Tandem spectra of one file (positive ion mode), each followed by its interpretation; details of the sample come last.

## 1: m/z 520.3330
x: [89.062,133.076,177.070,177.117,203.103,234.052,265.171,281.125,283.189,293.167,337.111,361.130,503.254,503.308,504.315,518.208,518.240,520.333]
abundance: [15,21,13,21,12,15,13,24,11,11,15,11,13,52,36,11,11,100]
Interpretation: Best ion formula, uncertain: C22H50NO12+. A better scan would help confirm this. Elutes at 2.8 min.

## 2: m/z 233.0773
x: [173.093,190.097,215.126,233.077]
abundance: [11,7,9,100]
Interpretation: Best ion formula, uncertain: C11H14NaO4+. This ion alone may not settle the call. Elutes at 2.8 min.

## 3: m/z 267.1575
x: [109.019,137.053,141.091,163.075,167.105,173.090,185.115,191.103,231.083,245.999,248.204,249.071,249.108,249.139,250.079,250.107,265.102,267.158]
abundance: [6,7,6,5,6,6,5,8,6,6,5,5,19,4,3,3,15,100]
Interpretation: Best ion formula, uncertain: C15H23O4+. A better scan would help confirm this. Elutes at 2.8 min.

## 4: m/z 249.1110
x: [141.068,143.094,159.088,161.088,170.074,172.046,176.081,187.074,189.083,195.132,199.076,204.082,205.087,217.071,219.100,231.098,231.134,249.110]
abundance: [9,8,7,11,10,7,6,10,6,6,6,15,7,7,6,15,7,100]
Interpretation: Best ion formula, uncertain: C14H17O4+. Elutes at 2.8 min.

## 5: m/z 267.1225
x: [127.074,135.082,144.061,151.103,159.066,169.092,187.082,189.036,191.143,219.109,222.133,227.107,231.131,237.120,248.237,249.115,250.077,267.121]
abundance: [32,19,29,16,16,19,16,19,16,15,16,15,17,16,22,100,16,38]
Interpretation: Best ion formula, uncertain: C15H15N4O+. A better scan would help confirm this. Elutes at 2.9 min.

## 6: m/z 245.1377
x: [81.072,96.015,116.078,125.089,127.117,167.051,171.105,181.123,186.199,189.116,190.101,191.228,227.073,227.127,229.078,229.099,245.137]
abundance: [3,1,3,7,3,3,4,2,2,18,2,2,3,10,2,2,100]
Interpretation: Ion formula C12H21O5+; adduct and structure open. A better scan would help confirm this. Elutes at 2.9 min.

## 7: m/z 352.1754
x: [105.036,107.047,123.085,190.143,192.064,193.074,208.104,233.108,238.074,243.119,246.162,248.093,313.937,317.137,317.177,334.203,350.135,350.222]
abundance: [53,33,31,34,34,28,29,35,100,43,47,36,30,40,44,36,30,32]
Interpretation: Precursor loses H2O + NH3 to 317.137. Elutes at 2.9 min.

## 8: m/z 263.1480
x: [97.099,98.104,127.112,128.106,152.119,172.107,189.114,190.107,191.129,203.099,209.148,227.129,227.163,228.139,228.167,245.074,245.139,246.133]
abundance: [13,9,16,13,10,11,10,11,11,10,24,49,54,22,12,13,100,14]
ann: [null,null,"C8H15O+",null,null,null,"C9H17O4+",null,"C9H19O4+",null,null,"C12H19O4+",null,null,null,null,"C12H21O5+",null]
Interpretation: C12H23O6+; most likely C12H22O6 as [M+H]+. No structure assigned. Likely class: Hydroxy acids and derivatives. A better scan would help confirm this. Estimated probability 0.92. Elutes at 2.9 min.

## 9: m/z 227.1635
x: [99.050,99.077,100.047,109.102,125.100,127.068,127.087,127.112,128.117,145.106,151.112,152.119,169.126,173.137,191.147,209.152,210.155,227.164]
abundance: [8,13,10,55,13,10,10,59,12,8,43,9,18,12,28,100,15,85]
ann: [null,null,null,"C8H13+",null,null,null,"C8H15O+",null,null,"C10H15O+",null,null,null,null,"C13H21O2+",null,"precursor"]
Interpretation: C13H23O3+; most likely C13H22O3 as [M+H]+. No structure assigned. Estimated probability 0.82. Elutes at 2.9 min.

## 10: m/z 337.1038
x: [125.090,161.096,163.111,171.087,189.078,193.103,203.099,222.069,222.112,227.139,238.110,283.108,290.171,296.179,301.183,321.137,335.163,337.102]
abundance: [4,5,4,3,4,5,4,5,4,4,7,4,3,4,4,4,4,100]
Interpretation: Best ion formula, uncertain: C18H18NaO5+. This ion alone may not settle the call. Elutes at 2.9 min.

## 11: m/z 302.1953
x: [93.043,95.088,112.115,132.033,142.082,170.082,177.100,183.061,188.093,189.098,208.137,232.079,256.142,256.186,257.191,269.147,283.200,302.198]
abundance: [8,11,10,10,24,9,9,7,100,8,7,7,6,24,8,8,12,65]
ann: [null,null,null,null,null,"C8H12NO3+",null,null,"C8H14NO4+",null,null,null,null,null,null,null,null,"precursor"]
Interpretation: C15H28NO5+; most likely C15H27NO5 as [M+H]+. No structure assigned. Likely class: Carboxylic acids and derivatives. A better scan would help confirm this. Estimated probability 0.92. Elutes at 2.9 min.

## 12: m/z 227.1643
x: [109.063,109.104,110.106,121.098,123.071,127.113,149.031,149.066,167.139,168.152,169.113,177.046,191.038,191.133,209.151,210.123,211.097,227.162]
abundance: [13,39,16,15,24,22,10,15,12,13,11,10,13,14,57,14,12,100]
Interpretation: Best ion formula, uncertain: C13H23O3+. Elutes at 3.0 min.

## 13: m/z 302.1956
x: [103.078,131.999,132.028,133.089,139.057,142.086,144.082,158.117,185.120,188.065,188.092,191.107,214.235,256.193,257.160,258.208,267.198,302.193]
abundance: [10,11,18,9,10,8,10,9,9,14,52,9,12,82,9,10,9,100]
ann: [null,null,"C4H6NO4+",null,null,"C7H12NO2+","C10H10N+","C8H16NO2+",null,null,"C8H14NO4+","C12H15O2+",null,"C14H26NO3+",null,"C14H28NO3+",null,"precursor"]
Interpretation: Best ion formula, uncertain: C15H28NO5+. Estimated probability 0.54. Elutes at 3.0 min.

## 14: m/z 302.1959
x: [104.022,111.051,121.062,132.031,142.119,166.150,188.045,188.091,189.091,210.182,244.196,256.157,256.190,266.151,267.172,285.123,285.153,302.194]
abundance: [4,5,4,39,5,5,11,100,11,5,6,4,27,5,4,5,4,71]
ann: [null,null,null,null,null,null,null,"C8H14NO4+",null,null,null,"C13H22NO4+","C14H26NO3+",null,null,null,null,"precursor"]
Interpretation: C15H28NO5+; most likely C15H27NO5 as [M+H]+. No structure assigned. Likely class: Carboxylic acids and derivatives. A better scan would help confirm this. Estimated probability 0.92. Elutes at 3.0 min.

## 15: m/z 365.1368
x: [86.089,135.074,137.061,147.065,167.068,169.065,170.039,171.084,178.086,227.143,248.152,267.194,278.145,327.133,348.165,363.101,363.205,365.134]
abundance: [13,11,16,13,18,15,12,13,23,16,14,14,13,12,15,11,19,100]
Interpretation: Best ion formula, uncertain: C20H22NaO5+. This ion alone may not settle the call. Elutes at 3.0 min.

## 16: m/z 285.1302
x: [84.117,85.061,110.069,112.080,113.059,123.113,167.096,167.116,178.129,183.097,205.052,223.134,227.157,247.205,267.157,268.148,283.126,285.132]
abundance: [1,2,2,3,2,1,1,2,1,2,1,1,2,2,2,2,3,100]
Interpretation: Ion formula C12H22NaO6+; adduct and structure open. This ion alone may not settle the call. Elutes at 3.0 min.

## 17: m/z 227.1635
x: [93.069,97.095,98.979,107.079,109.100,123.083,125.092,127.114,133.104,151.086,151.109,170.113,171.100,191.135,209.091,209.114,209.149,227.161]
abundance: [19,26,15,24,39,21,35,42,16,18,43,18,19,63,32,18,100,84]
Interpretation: Precursor loses C4H8 to 171.100. Low-mass fragments fit 127.114 C8H15O+. Elutes at 3.0 min.

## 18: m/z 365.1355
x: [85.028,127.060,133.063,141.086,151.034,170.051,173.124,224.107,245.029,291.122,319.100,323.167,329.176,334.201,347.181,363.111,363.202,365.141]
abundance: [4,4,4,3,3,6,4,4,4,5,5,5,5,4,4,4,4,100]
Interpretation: Ion formula C20H22NaO5+; adduct and structure open. This ion alone may not settle the call. Elutes at 3.0 min.

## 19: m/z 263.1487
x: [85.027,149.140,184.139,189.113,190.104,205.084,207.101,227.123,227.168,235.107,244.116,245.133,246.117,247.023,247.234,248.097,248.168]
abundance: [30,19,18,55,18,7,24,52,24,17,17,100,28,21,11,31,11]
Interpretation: Ion formula C12H23O6+; adduct and structure open. A better scan would help confirm this. Much of the strong signal is not assigned to this ion. Elutes at 3.0 min.

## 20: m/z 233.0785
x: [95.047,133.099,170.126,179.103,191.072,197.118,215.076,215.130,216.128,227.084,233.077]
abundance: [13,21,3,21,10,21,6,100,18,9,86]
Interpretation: Best ion formula, uncertain: C11H14NaO4+. This ion alone may not settle the call. Much of the strong signal is not assigned to this ion. Elutes at 3.0 min.

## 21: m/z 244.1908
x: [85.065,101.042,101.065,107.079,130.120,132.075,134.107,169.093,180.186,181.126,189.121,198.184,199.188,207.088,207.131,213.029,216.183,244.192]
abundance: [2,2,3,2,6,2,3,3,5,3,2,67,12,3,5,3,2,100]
ann: [null,null,null,null,null,null,null,null,null,null,null,"C12H24NO+",null,null,null,null,null,"precursor"]
Interpretation: C13H26NO3+; most likely C13H25NO3 as [M+H]+. No structure assigned. Estimated probability 0.74. Elutes at 3.1 min.

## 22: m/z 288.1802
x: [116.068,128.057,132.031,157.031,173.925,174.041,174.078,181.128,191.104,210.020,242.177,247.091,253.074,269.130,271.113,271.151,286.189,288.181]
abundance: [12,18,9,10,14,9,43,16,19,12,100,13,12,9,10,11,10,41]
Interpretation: Best ion formula, uncertain: C14H26NO5+. A better scan would help confirm this. Elutes at 3.1 min.

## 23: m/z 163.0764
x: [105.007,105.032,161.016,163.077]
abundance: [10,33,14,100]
ann: [null,"C7H5O+",null,null]
Interpretation: C10H11O2+; most likely C10H10O2 as [M+H]+. No structure assigned. A better scan would help confirm this. Estimated probability 0.76. Elutes at 3.1 min.
Chance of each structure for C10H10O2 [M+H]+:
Allyl benzoate, C=CCOC(=O)c1ccccc1, p=0.28
Benzoylacetone, CC(=O)CC(=O)c1ccccc1, p=0.07
1-(7-methoxycyclohepta-1,3,4,6-tetraen-1-yl)ethanone, COC1=CC=C=CC=C1C(C)=O, p=0.04
not listed, p=0.61

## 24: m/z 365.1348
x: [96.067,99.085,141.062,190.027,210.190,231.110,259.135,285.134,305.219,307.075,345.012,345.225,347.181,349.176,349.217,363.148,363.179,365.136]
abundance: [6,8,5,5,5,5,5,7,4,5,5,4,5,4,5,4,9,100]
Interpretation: Ion formula C20H22NaO5+; adduct and structure open. This ion alone may not settle the call. Elutes at 3.1 min.

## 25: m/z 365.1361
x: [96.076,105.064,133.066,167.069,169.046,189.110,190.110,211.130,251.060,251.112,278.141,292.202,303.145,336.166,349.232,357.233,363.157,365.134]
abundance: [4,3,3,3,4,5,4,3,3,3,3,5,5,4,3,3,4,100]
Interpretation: Ion formula C20H22NaO5+; adduct and structure open. This ion alone may not settle the call. Elutes at 3.1 min.

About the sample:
Sample origin: Homo sapiens
Instrument: maXis
Preparation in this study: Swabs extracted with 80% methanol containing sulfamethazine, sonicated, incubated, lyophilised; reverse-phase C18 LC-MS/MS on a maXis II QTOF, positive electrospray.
Sample: method: reverse phase C18, positive ESI, maXis II; material: skin swab; treatment: decomposition of donor body outdoors; extract: 80% methanol; clinical group: deceased
Title: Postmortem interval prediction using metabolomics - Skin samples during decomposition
